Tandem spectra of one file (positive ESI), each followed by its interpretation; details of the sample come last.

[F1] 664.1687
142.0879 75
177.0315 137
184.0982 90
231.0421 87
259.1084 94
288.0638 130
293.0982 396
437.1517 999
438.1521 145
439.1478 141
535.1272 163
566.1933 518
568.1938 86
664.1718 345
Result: Losses from the precursor: H3PO4 to 566.1933, C5H7NO3 to 535.1272. Candidate ion formulas, none certain: C37H31NO9P+, score 0.27. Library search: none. RT 714 s. CE 15.

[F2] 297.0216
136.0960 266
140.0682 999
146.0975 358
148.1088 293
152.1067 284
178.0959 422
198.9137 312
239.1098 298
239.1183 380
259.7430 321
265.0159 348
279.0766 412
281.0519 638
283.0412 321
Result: No confident formula. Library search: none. The spectrum may be mixed. RT 775 s. CE 15.

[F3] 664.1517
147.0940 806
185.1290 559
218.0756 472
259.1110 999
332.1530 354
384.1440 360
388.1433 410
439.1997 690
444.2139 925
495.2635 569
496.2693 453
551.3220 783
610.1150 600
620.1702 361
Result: No confident formula. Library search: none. The spectrum may be mixed. RT 700 s. CE 15.

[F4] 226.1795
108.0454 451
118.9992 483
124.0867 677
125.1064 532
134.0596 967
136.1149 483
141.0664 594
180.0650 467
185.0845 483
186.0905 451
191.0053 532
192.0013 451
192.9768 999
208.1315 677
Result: Ion formula probably C13H24NO2+. Some main peaks are unassigned, so the spectrum may be mixed. The spectrum may be mixed. RT 728 s. CE 15.

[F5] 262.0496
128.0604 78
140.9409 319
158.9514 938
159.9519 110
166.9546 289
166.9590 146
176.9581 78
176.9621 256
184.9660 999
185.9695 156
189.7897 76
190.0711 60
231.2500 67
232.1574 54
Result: Likely inorganic or metal-containing ion. (p = 0.80). RT 771 s. CE 15.

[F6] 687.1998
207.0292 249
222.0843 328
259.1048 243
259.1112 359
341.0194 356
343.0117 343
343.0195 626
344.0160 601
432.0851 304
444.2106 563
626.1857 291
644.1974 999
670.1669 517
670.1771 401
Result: Losses from the precursor: NH3 to 670.1771, HNCO to 644.1974. Candidate ion formulas, none certain: C24H39N4O17S+, score 0.08. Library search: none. RT 695 s. CE 15.

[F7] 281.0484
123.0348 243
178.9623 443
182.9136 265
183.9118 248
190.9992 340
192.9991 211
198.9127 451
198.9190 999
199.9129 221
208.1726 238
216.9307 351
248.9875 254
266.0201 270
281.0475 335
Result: No confident formula. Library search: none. RT 718 s. CE 15.

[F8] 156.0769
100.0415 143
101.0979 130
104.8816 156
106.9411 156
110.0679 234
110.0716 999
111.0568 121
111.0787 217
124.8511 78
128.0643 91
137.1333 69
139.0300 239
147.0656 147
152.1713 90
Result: Composition C6H10N3O2+; not identified further. A better scan would help confirm this. RT 721 s. CE 15.

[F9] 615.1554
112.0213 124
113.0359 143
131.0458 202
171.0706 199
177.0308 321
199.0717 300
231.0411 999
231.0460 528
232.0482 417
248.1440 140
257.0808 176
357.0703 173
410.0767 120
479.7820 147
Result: No confident formula. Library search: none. RT 753 s. CE 15.

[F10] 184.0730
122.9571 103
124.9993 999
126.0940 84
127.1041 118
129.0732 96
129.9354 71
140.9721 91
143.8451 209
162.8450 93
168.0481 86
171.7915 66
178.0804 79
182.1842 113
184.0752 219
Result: Ion formula probably C5H15NO4P+. (p = 0.69). RT 782 s. CE 15.
Candidates for C5H14NO4P [M+H]+, with the chance of each: Phosphocholine, C[N+](C)(C)CCOP(=O)([O-])O: 0.11; something else: 0.89
Fragment ions: 124.9993 C2H6O4P+ loss of C3H9N; 184.0752 C5H15NO4P+ (precursor)

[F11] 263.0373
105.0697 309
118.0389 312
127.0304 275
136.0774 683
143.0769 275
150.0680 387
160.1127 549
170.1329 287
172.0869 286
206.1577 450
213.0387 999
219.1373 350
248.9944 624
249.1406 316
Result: Fragments with one fitting formula: 105.0697 C8H9+. No confident formula. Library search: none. RT 716 s. CE 15.

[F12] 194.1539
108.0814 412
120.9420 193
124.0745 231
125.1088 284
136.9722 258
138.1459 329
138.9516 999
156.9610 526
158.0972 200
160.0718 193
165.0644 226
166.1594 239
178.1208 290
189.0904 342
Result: Losses from the precursor: CO to 166.1594. Fragments with one fitting formula: 166.1594 C11H20N+, 108.0814 C7H10N+. No confident formula. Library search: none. RT 727 s. CE 15.

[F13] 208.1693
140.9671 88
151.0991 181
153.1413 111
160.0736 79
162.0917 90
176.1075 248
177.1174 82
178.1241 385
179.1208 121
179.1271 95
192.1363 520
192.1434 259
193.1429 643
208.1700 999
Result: Ion formula probably C13H22NO+. A better scan would help confirm this. Some main peaks are unassigned, so the spectrum may be mixed. RT 730 s. CE 15.

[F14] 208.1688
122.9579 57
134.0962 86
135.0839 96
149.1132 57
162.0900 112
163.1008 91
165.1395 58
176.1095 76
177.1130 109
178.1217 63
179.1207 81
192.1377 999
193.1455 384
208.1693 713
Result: Ion formula probably C13H22NO+. (p = 0.63). RT 698 s. CE 15.
Candidates for C13H21NO [M+H]+, with the chance of each: 3,6-ditert-butyl-1H-pyridin-2-one, CC(C)(C)c1ccc(C(C)(C)C)c(=O)[nH]1: 0.10; something else: 0.90
Fragment ions: 134.0962 C9H12N+ loss of C4H10O; 178.1217 C11H16NO+ loss of C2H6; 192.1377 C12H18NO+ loss of CH4; 193.1455 C12H19NO+•; 208.1693 C13H22NO+ (precursor)

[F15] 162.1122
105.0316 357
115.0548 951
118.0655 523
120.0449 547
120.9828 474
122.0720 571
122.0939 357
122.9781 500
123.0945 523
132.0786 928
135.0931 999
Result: Ion formula probably C7H16NO3+. Some main peaks are unassigned, so the spectrum may be mixed. RT 764 s. CE 15.

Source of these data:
Mass spectrometer: Waters SYNAPT G2-S
